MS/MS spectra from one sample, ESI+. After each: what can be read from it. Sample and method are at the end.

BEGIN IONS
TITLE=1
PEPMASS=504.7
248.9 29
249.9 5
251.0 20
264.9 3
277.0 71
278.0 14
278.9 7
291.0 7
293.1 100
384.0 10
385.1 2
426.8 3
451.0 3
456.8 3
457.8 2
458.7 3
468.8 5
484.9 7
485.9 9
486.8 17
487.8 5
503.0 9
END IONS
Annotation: Reads as inorganic or metal-containing ion. Retention 42.7 min.

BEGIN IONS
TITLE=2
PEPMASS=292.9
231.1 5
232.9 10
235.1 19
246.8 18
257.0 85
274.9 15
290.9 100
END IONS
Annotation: Reads as inorganic or metal-containing ion. Retention 42.9 min.

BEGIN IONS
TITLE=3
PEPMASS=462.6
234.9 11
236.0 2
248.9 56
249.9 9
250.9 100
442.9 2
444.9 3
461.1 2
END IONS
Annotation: Reads as inorganic or metal-containing ion. Retention 43.1 min.

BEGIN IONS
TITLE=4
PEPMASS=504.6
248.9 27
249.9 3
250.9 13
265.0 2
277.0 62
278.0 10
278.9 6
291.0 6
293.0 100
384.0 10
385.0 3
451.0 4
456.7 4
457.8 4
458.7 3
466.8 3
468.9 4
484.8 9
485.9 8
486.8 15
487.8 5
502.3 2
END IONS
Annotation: Reads as inorganic or metal-containing ion. Retention 43.5 min.

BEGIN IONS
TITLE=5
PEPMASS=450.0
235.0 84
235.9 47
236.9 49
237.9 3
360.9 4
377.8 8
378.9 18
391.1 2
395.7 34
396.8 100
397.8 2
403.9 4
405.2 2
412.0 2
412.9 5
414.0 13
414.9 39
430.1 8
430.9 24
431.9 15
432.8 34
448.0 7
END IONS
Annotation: Reads as inorganic or metal-containing ion. Retention 44.2 min.

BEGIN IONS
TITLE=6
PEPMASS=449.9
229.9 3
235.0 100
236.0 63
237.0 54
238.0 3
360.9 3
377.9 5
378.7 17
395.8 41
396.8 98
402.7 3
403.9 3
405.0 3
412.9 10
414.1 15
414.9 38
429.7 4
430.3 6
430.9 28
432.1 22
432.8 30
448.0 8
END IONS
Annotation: Reads as inorganic or metal-containing ion. Retention 44.3 min.

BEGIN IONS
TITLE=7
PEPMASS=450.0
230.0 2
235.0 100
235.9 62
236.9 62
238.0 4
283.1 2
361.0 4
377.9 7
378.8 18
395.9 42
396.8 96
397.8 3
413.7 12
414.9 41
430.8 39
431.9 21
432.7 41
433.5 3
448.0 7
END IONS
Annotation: Reads as inorganic or metal-containing ion. Retention 44.8 min.

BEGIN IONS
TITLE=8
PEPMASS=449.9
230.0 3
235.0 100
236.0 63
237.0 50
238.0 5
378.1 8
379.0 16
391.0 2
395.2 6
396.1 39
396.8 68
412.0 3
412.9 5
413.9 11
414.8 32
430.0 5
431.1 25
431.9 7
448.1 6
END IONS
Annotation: Reads as inorganic or metal-containing ion. Retention 45.0 min.

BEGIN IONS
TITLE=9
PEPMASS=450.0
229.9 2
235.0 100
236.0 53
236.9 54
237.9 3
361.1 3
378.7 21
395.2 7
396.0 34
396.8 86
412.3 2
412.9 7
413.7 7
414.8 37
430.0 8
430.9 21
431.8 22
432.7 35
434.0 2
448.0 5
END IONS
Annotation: Reads as inorganic or metal-containing ion. Retention 45.1 min.

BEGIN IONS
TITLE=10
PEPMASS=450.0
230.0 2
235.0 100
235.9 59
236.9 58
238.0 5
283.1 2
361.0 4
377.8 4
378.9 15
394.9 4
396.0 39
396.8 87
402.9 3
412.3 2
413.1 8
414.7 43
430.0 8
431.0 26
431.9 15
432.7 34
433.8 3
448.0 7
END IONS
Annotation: Reads as inorganic or metal-containing ion. Retention 45.2 min.

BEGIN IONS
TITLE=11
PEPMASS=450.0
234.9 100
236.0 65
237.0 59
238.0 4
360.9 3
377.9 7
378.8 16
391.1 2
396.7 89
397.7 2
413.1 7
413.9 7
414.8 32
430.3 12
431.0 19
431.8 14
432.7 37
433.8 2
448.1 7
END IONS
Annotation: Reads as inorganic or metal-containing ion. Retention 45.4 min.

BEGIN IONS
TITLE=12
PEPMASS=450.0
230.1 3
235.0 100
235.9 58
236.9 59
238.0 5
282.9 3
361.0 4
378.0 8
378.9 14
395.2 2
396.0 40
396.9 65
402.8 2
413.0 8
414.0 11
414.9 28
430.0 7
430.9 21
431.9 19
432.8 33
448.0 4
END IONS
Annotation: Reads as inorganic or metal-containing ion. Retention 45.4 min.

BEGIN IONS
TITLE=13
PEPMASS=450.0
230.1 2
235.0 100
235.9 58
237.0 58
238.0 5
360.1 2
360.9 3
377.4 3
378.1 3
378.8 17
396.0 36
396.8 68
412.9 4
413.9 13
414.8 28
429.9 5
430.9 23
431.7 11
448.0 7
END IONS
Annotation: Reads as inorganic or metal-containing ion. Retention 45.6 min.

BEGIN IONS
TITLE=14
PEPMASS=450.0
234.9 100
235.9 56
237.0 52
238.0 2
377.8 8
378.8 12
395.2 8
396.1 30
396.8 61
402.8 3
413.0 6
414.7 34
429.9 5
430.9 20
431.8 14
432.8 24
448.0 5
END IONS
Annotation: Reads as inorganic or metal-containing ion. Retention 45.7 min.

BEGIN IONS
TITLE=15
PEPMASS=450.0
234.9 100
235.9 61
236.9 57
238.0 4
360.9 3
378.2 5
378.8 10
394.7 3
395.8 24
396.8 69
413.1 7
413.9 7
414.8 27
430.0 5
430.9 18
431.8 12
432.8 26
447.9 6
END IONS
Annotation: Reads as inorganic or metal-containing ion. Retention 45.9 min.

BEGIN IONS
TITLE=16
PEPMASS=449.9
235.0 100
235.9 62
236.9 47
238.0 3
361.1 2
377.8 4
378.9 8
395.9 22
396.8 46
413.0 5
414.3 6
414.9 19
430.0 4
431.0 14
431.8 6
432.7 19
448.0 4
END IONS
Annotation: Reads as inorganic or metal-containing ion. Retention 46.2 min.

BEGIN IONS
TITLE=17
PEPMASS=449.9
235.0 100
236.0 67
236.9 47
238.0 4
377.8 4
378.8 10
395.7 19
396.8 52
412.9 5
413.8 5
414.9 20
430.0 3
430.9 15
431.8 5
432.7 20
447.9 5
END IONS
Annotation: Reads as inorganic or metal-containing ion. Retention 46.3 min.

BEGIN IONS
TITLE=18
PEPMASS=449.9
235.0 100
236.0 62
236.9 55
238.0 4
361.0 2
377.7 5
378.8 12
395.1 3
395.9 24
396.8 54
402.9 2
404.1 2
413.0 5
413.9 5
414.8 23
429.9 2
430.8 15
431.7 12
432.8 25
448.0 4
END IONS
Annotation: Reads as inorganic or metal-containing ion. Retention 46.5 min.

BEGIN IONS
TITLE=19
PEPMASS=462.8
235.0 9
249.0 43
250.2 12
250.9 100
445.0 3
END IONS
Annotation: Reads as inorganic or metal-containing ion. Retention 46.5 min.

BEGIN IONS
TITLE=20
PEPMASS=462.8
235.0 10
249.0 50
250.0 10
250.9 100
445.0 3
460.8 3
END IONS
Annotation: Reads as inorganic or metal-containing ion. Retention 46.8 min.

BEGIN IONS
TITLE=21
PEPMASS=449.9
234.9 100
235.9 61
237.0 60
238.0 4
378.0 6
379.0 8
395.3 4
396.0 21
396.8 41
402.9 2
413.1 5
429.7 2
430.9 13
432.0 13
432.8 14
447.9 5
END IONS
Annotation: Reads as inorganic or metal-containing ion. Retention 46.9 min.

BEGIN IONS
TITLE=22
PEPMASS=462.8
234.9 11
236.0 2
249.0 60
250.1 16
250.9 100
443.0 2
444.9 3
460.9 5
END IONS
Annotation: Reads as inorganic or metal-containing ion. Retention 47.0 min.

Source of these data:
Sample origin: Natronocalculus amylovorans
Instrument: LTQ XL
Study design: Intact polar lipids of halo(alkali)philic archaea from hypersaline lakes were profiled, one run per strain. The design is a survey of lipid composition across species, with no experimental treatment.
Preparation in this study: Freeze-dried biomass extracted by modified Bligh-Dyer, redissolved in hexane:isopropanol:water, analysed by normal-phase HPLC-ion trap MS (LTQ XL).
Setting: hypersaline lake isolate
Material: archaeal biomass lipid extract
Title: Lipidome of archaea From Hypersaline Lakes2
